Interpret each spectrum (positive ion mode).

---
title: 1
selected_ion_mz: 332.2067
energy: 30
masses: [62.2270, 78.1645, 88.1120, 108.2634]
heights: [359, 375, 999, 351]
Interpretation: Ion formula probably C16H30NO6+. A better scan would help confirm this. Some main peaks are unassigned, so the spectrum may be mixed. Observed at 19.7 min.

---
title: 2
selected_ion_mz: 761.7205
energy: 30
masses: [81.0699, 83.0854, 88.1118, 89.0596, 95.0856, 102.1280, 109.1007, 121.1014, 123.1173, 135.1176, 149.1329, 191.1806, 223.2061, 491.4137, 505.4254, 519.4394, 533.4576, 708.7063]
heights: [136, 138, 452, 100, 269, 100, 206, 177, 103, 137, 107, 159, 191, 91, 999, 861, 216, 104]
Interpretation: Small ions: 109.1007 C8H13+, 95.0856 C7H11+, 89.0596 C4H9O2+, 88.1118 C5H14N+, 83.0854 C6H11+, 81.0699 C6H9+. Observed at 19.6 min.

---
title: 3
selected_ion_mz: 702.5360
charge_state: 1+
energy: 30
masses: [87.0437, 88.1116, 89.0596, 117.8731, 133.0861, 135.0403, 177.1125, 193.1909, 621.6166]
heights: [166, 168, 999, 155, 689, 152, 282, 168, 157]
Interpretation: Ion C35H76NO12+, likely [M+NH4]+ of C35H72O12; structure open. Confidence 0.78. Observed at 19.7 min.
Chance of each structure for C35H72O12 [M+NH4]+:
CCCCCCCCCCCCCOCCOCCOCCOCCOCCOCCOCCOCCOCCOCCOCCO 49%
CC(C)CCCCCCCCCCOCCOCCOCCOCCOCCOCCOCCOCCOCCOCCOCCO 3%
none of these 48%
Fragment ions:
177.1125 C8H17O4+
133.0861 C6H13O3+
89.0596 C4H9O2+
87.0437 C4H7O2+

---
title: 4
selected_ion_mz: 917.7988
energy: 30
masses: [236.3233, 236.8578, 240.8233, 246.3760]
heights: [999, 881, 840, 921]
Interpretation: Ion formula probably C57H106NO7+. The selected precursor is its M+1 isotope peak. The spectrum may be mixed. Observed at 19.6 min.

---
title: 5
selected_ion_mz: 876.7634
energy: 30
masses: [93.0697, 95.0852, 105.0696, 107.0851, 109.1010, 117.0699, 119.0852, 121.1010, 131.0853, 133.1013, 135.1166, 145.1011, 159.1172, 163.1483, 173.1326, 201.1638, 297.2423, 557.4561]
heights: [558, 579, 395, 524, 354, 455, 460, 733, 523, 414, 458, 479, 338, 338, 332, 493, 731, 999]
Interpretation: Ion formula probably C54H102NO7+. Likely class: Glycerolipids. A better scan would help confirm this. Confidence 0.89. The spectrum may be mixed. Observed at 19.7 min.
Fragment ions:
297.2423 C18H33O3+
201.1638 C15H21+
173.1326 C13H17+
163.1483 C12H19+
159.1172 C12H15+
145.1011 C11H13+
135.1166 C10H15+
133.1013 C10H13+
131.0853 C10H11+
121.1010 C9H13+
119.0852 C9H11+
117.0699 C9H9+
109.1010 C8H13+
107.0851 C8H11+
105.0696 C8H9+
95.0852 C7H11+
93.0697 C7H9+

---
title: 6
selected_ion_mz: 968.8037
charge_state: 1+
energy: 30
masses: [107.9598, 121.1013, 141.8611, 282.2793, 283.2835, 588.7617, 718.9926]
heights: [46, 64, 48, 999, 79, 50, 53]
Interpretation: Ion formula probably C57H111NO8P+. Confidence 0.65. The spectrum may be mixed. Observed at 19.7 min.
Chance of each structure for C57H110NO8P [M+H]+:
CCCCCCCCC=CCCCCCCCC(=O)OC(COC=CCCCCCCCCCCCCCCCC)COP(=O)(O)OCCNC(=O)CCCCCCCCCCCCCCC 25%
CCCCCC=CCC=CCCCCCCCCCC(=O)OC(COCCCCCCCCCCCCCCCC)COP(=O)(O)OCCNC(=O)CCCCCCCCCCCCCCC 4%
CCCCC=CCCCCCCCC(=O)OC(COCCCCCCCCCCCCC=CCCCCCCCC)COP(=O)(O)OCCNC(=O)CCCCCCCCCCCCCCC 3%
none of these 68%
Fragment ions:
282.2793 C18H36NO+
121.1013 C9H13+

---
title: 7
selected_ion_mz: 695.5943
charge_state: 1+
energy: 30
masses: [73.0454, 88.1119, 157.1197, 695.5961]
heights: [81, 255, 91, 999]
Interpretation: Ion formula probably C44H80NaO4+. Another ion of the same compound would help confirm this. Observed at 19.6 min.

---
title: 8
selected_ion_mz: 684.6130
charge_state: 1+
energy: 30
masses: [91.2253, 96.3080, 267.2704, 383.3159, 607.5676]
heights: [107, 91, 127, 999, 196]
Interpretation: Ion C41H82NO6+, likely [M+NH4]+ of C41H78O6; structure open. Confidence 0.87. Observed at 19.7 min.
Fragment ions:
383.3159 C23H43O4+

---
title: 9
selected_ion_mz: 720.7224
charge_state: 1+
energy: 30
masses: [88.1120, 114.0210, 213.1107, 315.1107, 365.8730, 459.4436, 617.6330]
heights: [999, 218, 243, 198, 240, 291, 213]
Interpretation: Candidate ion formulas, none certain: C47H94NO3+, score 0.20. Small ions: 88.1120 C5H14N+. The spectrum may be mixed. Observed at 19.7 min.

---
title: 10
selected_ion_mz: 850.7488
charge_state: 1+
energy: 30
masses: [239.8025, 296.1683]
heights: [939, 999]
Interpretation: Ion formula probably C52H100NO7+. A better scan would help confirm this. The spectrum may be mixed. Observed at 19.7 min.

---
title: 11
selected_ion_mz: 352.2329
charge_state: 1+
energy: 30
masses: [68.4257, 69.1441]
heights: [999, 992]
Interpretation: Ion formula probably C16H34NO7+. Another ion of the same compound would help confirm this. Some main peaks are unassigned, so the spectrum may be mixed. Observed at 19.7 min.

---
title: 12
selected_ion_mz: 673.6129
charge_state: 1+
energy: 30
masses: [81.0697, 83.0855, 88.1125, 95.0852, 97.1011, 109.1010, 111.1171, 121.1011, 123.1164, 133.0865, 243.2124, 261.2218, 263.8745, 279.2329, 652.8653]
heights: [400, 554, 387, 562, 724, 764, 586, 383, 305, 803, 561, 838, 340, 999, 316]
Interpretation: Ion formula probably C44H81O4+. Confidence 0.74. Observed at 19.7 min.
Fragment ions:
123.1164 C9H15+
121.1011 C9H13+
111.1171 C8H15+
109.1010 C8H13+
97.1011 C7H13+
95.0852 C7H11+
83.0855 C6H11+
81.0697 C6H9+

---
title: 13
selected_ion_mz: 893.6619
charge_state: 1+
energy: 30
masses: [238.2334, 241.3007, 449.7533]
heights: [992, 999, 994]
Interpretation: Composition C57H90NaO6+; not identified further. Another ion of the same compound would help confirm this. The spectrum may be mixed. Observed at 19.6 min.

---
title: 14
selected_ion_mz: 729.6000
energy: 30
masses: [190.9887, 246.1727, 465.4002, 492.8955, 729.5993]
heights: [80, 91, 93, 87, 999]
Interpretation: Composition C44H82NaO6+; not identified further. Another ion of the same compound would help confirm this. Observed at 19.6 min.

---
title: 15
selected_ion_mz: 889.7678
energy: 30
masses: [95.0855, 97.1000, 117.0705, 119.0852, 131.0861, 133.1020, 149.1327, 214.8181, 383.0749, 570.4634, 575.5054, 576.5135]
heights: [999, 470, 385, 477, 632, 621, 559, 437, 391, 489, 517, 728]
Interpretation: Ion formula probably C55H102NO7+. The spectrum may be mixed. Observed at 19.6 min.

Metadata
Sample origin: Caenorhabditis elegans
Mass spectrometer: Thermo Orbitrap ID-X Tribrid
Medium: NGM plates with OP50, 51 mM NaCl
Time: day 1 adult
Genotype: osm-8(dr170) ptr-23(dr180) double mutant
Method: positive mode lipidomics, C18
Material: whole worms (day 1 adults)
This injection: sample source: C.Elegans tissue
Dataset: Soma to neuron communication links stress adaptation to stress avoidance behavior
